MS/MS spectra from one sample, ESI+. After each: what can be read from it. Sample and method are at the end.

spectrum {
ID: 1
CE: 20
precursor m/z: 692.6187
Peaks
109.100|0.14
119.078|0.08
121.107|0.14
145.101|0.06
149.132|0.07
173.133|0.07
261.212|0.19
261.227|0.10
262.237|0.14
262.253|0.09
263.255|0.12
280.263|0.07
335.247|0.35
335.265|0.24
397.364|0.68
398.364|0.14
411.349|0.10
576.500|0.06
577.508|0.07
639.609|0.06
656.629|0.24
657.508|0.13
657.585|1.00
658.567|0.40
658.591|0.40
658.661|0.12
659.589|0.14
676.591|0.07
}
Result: Best ion formula, uncertain: C43H82NO5+. Confidence 0.85. Retention time: 396 s.
Peak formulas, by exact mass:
109.100 C8H13+
145.101 C11H13+
149.132 C11H17+
173.133 C13H17+
262.237 C14H32NO3+
262.253 C18H32N+
280.263 C18H34NO+
397.364 C25H49O3+
411.349 C25H47O4+
576.500 C36H66NO4+ (C7H16O lost)
657.585 C43H77O4+ (H2O + NH3 lost)
676.591 C42H78NO5+ (CH4 lost)

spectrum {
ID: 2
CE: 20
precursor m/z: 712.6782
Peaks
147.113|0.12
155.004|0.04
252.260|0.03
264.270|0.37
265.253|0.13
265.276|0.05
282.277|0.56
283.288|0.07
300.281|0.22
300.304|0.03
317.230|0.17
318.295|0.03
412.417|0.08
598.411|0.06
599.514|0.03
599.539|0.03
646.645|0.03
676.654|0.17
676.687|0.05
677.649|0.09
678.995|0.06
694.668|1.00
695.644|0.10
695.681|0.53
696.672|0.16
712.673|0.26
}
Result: C44H90NO5+; most likely C44H89NO5 as [M+H]+. No structure assigned. A better scan would help confirm this. Confidence 0.88. Retention time: 396 s.
Peak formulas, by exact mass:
264.270 C18H34N+
265.253 C18H33O+
282.277 C18H36NO+
317.230 C17H33O5+
412.417 C26H54NO2+
676.654 C44H86NO3+ (2 H2O lost)
677.649 C44H85O4+ (H2O + NH3 lost)
694.668 C44H88NO4+ (H2O lost)
712.673 precursor

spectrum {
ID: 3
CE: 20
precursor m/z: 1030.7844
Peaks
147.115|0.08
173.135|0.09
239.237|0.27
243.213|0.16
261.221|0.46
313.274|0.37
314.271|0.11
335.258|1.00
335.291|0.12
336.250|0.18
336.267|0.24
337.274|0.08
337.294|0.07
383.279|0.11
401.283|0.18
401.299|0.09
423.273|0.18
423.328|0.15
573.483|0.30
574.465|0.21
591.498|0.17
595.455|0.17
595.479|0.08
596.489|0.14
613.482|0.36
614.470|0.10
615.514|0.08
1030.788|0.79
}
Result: Best ion formula, uncertain: C61H108NO11+. This ion alone may not settle the call. Confidence 0.82. Retention time: 396 s.
Peak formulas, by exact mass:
239.237 C16H31O+
243.213 C18H27+
261.221 C18H29O+
313.274 C19H37O3+
314.271 C18H36NO3+
335.258 C21H35O3+
336.267 C24H34N+
337.274 C21H37O3+
383.279 C22H39O5+
401.283 C29H37O+
423.273 C24H39O6+
573.483 C37H65O4+
574.465 C32H64NO7+
591.498 C37H67O5+
595.455 C35H63O7+
595.479 C32H67O9+
596.489 C35H66NO6+
613.482 C39H65O5+
615.514 C36H71O7+
1030.788 precursor

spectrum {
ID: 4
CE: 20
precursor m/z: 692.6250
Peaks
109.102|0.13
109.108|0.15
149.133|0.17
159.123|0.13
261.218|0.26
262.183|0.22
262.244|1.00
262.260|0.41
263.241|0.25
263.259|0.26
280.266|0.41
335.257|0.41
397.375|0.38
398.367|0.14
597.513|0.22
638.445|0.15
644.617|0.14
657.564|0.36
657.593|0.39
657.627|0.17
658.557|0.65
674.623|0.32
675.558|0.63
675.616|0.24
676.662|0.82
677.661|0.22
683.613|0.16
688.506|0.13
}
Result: Mass differences fit H2O + NH3 to 657.593. Small ions: 149.133 C11H17+, 109.102 C8H13+. Formula: undetermined. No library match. Retention time: 397 s.

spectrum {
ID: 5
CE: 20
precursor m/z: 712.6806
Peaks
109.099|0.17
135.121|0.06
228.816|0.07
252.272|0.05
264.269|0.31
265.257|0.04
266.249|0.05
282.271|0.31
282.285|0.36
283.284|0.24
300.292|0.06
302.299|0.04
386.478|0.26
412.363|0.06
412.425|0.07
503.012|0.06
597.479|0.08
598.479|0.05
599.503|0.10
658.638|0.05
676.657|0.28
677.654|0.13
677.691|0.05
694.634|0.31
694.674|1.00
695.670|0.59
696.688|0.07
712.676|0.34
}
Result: A weak lead: Cer 44:0;O4, C44H89NO5, [M+H]+. Some main peaks are unassigned, so the spectrum may be mixed. Retention time: 397 s.

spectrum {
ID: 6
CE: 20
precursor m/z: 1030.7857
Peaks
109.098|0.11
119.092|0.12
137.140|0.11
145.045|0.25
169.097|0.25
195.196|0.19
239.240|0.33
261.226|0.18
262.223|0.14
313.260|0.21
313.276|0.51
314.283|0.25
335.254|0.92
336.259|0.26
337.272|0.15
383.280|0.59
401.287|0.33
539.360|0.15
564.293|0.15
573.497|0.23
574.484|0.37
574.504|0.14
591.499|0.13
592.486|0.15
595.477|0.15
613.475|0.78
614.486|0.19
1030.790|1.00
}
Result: Best ion formula, uncertain: C61H108NO11+. This ion alone may not settle the call. Confidence 0.61. Retention time: 397 s.
Peak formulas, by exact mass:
313.276 C19H37O3+
314.283 C22H36N+
337.272 C21H37O3+
383.280 C22H39O5+
574.484 C36H64NO4+
591.499 C37H67O5+
1030.790 precursor

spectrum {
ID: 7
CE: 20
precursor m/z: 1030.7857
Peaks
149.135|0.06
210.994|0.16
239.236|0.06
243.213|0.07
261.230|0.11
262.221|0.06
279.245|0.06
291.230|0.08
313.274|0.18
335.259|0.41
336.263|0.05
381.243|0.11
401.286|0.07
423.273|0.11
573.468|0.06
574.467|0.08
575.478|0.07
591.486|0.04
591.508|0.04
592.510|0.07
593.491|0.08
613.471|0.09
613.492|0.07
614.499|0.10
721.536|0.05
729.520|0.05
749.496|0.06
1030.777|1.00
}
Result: Formula: undetermined. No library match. Retention time: 397 s.

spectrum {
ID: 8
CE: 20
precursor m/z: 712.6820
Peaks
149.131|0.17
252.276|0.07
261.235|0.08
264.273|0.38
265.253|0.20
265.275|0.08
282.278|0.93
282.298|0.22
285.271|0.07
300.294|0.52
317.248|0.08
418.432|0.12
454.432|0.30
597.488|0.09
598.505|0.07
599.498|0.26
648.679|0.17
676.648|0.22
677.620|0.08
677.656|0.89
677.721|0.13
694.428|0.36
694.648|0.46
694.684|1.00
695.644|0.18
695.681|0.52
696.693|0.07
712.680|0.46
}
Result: The ion is C44H90NO5+. A better scan would help confirm this. Some main peaks are unassigned, so the spectrum may be mixed. Retention time: 398 s.

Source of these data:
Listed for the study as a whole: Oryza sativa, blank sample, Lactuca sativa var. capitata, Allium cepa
Instrument: Waters Xevo G2 Q-Tof
This injection: organism: Cucurbita pepo var. melopepo; tissue: fruit storage parenchyma(fruit flesh)
Study: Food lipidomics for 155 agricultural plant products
